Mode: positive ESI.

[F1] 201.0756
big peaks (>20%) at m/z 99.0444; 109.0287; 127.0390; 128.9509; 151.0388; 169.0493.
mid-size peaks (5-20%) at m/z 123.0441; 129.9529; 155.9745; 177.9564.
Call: Likely formula C9H12O5 ([M+H]+, ion C9H13O5+). tR 18 s.
Peaks: 169.0493: C8H9O4+ (loss of CH4O) | 151.0388: C8H7O3+ (loss of CH6O2) | 127.0390: C6H7O3+ (loss of C3H6O2) | 123.0441: C7H7O2+ (loss of C2H6O3) | 109.0287: C6H5O2+ (loss of C3H8O3) | 99.0444: C5H7O2+ (loss of C4H6O3)

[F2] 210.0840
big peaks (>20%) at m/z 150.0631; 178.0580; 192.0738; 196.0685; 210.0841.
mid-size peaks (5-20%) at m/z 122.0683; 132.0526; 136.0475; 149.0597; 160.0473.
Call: Composition C11H13O4+; not identified further. The selected precursor is its M+1 isotope peak. tR 21 s.

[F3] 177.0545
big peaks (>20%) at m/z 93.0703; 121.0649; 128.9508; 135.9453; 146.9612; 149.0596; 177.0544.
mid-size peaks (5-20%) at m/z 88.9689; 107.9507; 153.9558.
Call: Tentative composition C10H9O3+. Some main peaks are unassigned, so the spectrum may be mixed. tR 27 s.

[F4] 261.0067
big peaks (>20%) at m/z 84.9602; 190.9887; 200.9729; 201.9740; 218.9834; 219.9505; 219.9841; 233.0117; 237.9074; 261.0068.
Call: Reads as inorganic or metal-containing ion. tR 31 s.

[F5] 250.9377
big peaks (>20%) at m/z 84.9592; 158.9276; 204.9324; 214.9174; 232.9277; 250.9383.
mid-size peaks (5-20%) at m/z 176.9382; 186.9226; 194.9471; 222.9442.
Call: Reads as inorganic or metal-containing ion. tR 32 s.

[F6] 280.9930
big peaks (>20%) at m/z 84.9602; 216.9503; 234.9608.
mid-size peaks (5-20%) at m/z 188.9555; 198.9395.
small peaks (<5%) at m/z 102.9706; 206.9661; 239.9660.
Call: Reads as inorganic or metal-containing ion. tR 32 s.

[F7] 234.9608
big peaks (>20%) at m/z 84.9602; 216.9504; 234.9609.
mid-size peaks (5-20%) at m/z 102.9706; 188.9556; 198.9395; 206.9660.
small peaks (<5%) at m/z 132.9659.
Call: Reads as inorganic or metal-containing ion. tR 32 s.

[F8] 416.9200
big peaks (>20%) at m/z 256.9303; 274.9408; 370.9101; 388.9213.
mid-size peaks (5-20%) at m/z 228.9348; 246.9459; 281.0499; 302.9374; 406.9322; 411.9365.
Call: Reads as inorganic or metal-containing ion. tR 33 s.

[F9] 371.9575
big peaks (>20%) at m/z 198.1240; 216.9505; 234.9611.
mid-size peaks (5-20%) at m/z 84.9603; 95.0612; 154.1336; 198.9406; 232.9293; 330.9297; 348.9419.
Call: Reads as inorganic or metal-containing ion. tR 33 s.

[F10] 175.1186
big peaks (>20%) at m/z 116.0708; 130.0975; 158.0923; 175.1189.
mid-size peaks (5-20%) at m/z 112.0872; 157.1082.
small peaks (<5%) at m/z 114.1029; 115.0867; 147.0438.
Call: Likely Arginine, NC(N)=NCCCC(N)C(=O)O (C6H14N4O2, [M+H]+). Likely class: Carboxylic acids and derivatives. tR 34 s.
Peaks: 175.1189: precursor | 158.0923: C6H12N3O2+ (loss of NH3) | 157.1082: C6H13N4O+ (loss of H2O) | 130.0975: C5H12N3O+ (loss of CH3NO) | 116.0708: C5H10NO2+ from *CCCC(N)C(=O)O | 112.0872: C5H10N3+ (loss of CH5NO2)
Ranked candidates for C6H14N4O2 [M+H]+: Arginine, NC(N)=NCCCC(N)C(=O)O 0.87 | other 0.13

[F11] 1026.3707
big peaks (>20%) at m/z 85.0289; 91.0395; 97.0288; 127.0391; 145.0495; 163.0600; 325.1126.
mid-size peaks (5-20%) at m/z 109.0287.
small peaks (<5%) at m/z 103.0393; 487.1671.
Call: Low-mass fragments fit 127.0391 C6H7O3+, 109.0287 C6H5O2+, 97.0288 C5H5O2+, 91.0395 C3H7O3+, 85.0289 C4H5O2+. tR 38 s.

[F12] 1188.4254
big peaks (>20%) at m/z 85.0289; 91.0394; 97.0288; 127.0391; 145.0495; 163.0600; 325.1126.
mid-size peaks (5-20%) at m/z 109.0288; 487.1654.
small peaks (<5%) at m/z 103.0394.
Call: Low-mass fragments fit 127.0391 C6H7O3+, 109.0288 C6H5O2+, 97.0288 C5H5O2+, 91.0394 C3H7O3+, 85.0289 C4H5O2+. tR 38 s.

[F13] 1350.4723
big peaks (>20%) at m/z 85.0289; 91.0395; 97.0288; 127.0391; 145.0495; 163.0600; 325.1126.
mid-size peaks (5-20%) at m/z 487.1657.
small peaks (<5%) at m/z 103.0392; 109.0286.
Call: Low-mass fragments fit 127.0391 C6H7O3+, 97.0288 C5H5O2+, 91.0395 C3H7O3+, 85.0289 C4H5O2+. tR 38 s.

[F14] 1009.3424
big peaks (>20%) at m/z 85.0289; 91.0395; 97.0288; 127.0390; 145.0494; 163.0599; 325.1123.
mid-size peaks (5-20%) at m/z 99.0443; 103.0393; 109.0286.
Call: Low-mass fragments fit 127.0390 C6H7O3+, 109.0286 C6H5O2+, 103.0393 C4H7O3+, 99.0443 C5H7O2+, 97.0288 C5H5O2+, 91.0395 C3H7O3+, 85.0289 C4H5O2+. tR 40 s.

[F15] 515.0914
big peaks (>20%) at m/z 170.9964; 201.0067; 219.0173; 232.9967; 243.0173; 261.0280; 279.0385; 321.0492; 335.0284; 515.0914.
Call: Neutral losses: C6H12O6 to 335.0284. tR 45 s.

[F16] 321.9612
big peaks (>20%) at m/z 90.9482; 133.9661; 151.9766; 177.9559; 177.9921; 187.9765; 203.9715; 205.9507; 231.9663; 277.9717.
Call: Reads as inorganic or metal-containing ion. tR 46 s.

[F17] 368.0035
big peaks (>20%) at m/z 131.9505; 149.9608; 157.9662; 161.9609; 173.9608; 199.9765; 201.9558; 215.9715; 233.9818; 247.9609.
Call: Reads as inorganic or metal-containing ion. tR 46 s.

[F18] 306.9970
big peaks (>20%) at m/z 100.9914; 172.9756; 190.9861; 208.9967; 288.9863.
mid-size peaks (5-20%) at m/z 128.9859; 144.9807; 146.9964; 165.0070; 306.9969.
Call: Reads as calcium adduct ion (CaC8H11O10+). tR 47 s.

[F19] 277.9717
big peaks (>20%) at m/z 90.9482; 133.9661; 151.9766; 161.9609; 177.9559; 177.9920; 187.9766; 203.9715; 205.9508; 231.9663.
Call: Reads as inorganic or metal-containing ion. tR 47 s.

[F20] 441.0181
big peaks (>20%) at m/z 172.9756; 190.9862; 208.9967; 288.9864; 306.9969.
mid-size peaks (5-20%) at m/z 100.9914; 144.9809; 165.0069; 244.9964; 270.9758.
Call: No annotation. tR 48 s.

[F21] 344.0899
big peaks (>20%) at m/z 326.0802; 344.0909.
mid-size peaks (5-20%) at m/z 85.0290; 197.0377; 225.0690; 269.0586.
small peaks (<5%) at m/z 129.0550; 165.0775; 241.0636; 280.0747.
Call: Likely formula C13H17N3O6S ([M+H]+, ion C13H18N3O6S+). tR 50 s.
Peaks: 344.0909: precursor | 326.0802: C13H16N3O5S+ (loss of H2O) | 280.0747: C12H14N3O3S+ (loss of CH2O2 + H2O) | 269.0586: C11H13N2O4S+ (loss of C2H5NO2) | 225.0690: C10H13N2O2S+ (loss of C3H5NO4) | 197.0377: C8H9N2O2S+ (loss of C5H9NO4) | 129.0550: C6H9O3+ | 85.0290: C4H5O2+

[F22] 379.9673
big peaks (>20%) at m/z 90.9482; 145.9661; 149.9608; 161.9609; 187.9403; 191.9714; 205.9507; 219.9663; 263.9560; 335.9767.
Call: Reads as inorganic or metal-containing ion. tR 50 s.

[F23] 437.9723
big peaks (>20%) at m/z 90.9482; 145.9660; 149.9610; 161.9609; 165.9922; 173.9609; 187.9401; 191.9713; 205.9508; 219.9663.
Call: Reads as inorganic or metal-containing ion. tR 51 s.

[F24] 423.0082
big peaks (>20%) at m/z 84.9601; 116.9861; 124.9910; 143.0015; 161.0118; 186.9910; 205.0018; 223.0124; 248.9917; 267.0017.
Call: Reads as metal adduct ion. tR 52 s.

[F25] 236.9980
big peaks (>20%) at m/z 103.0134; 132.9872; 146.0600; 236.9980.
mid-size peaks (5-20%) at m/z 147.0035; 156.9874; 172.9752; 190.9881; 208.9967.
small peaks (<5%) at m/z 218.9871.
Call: Reads as inorganic or metal-containing ion. A better scan would help confirm this. tR 52 s.

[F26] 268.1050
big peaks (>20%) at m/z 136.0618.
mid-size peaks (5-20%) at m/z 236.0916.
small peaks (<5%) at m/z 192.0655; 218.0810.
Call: [M+H]+ of C11H9N9; best candidate, uncertain: Cn1ncc2c(-n3ncc4c(N)ncnc43)ncnc21. tR 53 s.
Peaks: 136.0618: C5H6N5+ (loss of C6H4N4)
Ranked candidates for C11H9N9 [M+H]+: Cn1ncc2c(-n3ncc4c(N)ncnc43)ncnc21 0.57 | other 0.43

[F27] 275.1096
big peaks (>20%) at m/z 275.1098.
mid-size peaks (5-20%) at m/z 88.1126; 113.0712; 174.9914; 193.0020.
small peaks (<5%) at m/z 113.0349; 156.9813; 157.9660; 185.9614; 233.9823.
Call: Composition C10H20NaO7+; not identified further. This ion alone may not settle the call. tR 54 s.

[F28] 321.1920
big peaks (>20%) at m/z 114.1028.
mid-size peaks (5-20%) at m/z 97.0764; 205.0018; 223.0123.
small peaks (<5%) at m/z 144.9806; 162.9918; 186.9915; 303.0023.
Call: Tentative composition C16H25N4O3+. tR 55 s.
Peaks: 114.1028: C5H12N3+ | 97.0764: C5H9N2+

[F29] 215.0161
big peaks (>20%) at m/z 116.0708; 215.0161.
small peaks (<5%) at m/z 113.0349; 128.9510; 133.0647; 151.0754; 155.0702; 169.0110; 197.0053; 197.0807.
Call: Tentative composition C6H8NaO7+. tR 56 s.

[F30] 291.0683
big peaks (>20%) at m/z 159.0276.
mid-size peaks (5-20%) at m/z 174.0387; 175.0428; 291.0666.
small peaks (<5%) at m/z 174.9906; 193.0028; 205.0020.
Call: Likely Inosine, O=c1nc[nH]c2c1ncn2C1OC(CO)C(O)C1O (C10H12N4O5, [M+Na]+). Likely class: Purine nucleosides. tR 56 s.
Peaks: 159.0276: C5H4N4NaO+ (loss of C5H8O4)
Ranked candidates for C10H12N4O5 [M+Na]+: Inosine, O=c1nc[nH]c2c1ncn2C1OC(CO)C(O)C1O 0.77 | O=C1N=CN=C2C1C=NN2C1OC(CO)C(O)C1O 0.04 | other 0.19

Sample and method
Organism: Stachytarpheta cayennensis
MS platform: Q Exactive
Preparation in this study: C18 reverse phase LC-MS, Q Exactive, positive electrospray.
Sample: latitude and longitude as deposited: 21.64 N, 158.05 W; material: plant; method: C18 reverse phase, positive mode, Q Exactive; extract: methanol-water (4:1)
Project: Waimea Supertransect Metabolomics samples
